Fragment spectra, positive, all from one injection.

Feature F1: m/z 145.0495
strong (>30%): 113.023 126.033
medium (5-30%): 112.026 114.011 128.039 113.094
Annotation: Ion formula probably C6H9O4+. Much of the strong signal is not assigned to this ion. tR 6.8 min.

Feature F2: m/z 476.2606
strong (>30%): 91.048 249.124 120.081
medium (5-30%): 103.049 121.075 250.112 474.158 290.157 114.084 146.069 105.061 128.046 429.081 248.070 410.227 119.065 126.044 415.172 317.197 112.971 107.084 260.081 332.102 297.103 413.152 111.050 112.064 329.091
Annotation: Small ions: 120.081 C8H10N+, 103.049 C3H7N2O2+. Often a marker: 120.081 (phenylalanine immonium); isomers are possible. No confident formula. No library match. tR 6.5 min.

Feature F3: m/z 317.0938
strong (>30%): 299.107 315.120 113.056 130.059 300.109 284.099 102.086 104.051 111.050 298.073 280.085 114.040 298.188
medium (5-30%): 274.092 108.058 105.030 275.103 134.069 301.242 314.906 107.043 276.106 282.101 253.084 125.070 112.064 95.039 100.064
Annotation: No confident formula. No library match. tR 5.9 min.

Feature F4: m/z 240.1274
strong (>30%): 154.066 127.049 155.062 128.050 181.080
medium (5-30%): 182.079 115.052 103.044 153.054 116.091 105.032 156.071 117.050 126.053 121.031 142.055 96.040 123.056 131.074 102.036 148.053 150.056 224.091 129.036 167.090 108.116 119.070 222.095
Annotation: Small ions: 119.070 C5H11O3+. No confident formula. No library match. tR 6.6 min.

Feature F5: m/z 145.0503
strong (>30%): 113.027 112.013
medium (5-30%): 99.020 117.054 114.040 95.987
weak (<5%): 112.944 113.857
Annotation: Ion formula probably C6H9O4+. Much of the strong signal is not assigned to this ion. tR 5.5 min.

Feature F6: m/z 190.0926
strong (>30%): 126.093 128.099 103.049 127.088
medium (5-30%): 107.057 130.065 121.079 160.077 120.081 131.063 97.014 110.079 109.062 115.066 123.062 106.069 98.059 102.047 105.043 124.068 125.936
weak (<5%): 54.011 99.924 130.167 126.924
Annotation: Small ions: 126.093 C7H12NO+, 103.049 C3H7N2O2+. No confident formula. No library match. tR 5.5 min.

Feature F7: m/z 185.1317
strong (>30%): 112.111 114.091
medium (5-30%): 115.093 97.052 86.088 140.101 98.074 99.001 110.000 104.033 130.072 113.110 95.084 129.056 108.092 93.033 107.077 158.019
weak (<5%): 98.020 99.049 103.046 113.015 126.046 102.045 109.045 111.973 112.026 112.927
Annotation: No confident formula. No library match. tR 6.4 min.

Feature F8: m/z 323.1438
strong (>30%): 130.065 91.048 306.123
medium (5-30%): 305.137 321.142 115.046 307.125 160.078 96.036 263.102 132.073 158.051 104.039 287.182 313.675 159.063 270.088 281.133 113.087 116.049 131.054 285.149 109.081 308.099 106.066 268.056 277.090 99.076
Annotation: Precursor loses C2H2O to 281.133. Small ions: 130.065 C9H8N+, 106.066 C7H8N+. Often a marker: 130.065 (indole methylene); isomers are possible. No confident formula. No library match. tR 6.5 min.

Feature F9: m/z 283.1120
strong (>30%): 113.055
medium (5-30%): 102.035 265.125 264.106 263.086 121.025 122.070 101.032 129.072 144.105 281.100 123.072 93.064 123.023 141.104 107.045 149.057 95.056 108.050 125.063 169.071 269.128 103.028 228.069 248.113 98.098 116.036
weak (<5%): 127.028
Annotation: Small ions: 141.104 C7H13N2O+, 102.035 C7H4N+, 98.098 C6H12N+. No confident formula. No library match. tR 5.4 min.

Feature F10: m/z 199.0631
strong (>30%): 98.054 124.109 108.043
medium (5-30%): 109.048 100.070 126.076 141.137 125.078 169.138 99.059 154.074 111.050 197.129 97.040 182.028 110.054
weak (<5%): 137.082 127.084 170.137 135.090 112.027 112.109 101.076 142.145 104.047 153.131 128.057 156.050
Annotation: Small ions: 97.040 C4H5N2O+. No confident formula. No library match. tR 6.1 min.

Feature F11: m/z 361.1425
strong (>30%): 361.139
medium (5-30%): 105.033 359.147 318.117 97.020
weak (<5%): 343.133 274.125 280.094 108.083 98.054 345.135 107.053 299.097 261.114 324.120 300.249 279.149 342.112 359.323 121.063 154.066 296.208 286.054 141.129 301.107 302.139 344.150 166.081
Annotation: Precursor loses H2O to 343.133. Small ions: 141.129 C9H17O+. No confident formula. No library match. tR 5.8 min.

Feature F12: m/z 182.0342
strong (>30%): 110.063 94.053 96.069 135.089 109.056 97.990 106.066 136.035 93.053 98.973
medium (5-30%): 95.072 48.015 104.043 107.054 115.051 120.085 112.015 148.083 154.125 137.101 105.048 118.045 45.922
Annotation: No confident formula. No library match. tR 6.0 min.

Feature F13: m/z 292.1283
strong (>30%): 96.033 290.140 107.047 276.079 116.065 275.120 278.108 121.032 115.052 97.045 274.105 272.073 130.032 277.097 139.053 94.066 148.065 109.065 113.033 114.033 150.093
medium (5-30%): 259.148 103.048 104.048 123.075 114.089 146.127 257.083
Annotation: Small ions: 113.033 C4H5N2O2+, 94.066 C6H8N+. No confident formula. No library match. tR 6.0 min.

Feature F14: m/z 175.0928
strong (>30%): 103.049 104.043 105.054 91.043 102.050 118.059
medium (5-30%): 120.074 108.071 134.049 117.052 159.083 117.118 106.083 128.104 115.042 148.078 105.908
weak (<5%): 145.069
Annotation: Small ions: 103.049 C3H7N2O2+. No confident formula. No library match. tR 6.3 min.

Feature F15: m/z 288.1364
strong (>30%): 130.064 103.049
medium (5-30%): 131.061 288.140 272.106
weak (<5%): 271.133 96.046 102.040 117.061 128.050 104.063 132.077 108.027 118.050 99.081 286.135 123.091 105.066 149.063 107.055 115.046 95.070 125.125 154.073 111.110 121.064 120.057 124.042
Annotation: Small ions: 103.049 C3H7N2O2+. Tentative formulas, best first: C15H18N3O3+, score 0.41. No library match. tR 6.8 min.

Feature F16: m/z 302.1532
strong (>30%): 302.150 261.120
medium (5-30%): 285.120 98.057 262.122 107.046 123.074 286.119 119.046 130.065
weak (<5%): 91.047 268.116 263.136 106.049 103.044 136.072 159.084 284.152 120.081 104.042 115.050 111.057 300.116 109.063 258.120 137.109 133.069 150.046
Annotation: Small ions: 111.057 C5H7N2O+, 106.049 C3H8NO3+. No confident formula. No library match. tR 5.7 min.

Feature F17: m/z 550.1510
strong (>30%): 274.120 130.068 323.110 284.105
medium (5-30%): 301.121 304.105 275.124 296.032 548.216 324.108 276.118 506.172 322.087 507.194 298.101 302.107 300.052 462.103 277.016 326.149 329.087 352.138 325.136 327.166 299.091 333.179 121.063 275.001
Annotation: Tentative formulas, best first: C24H28N3O10S+, score 0.09. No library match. tR 6.1 min.

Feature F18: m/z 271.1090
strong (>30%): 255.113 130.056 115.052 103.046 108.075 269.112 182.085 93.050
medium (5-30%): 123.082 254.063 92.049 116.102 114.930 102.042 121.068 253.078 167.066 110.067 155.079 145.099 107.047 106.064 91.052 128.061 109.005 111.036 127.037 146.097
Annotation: Small ions: 123.082 C8H11O+. No confident formula. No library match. tR 6.1 min.

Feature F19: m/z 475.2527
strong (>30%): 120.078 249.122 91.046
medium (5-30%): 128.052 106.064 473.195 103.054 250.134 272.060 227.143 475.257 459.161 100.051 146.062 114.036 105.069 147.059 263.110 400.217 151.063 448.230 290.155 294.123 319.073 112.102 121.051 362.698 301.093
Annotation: Small ions: 103.054 C8H7+. No confident formula. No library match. tR 6.6 min.

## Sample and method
The study covers: Salinispora, Pseudomonas stutzeri, Pseudomonas plecoglossicida, Bacillus velezensis
Acquired on: micrOTOF-Q II
Preparation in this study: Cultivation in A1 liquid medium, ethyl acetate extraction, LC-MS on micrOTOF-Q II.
Material: culture extract
Medium: A1 liquid medium
Extract: ethyl acetate
Data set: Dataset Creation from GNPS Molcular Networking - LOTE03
Tags: Marine, Bacteria
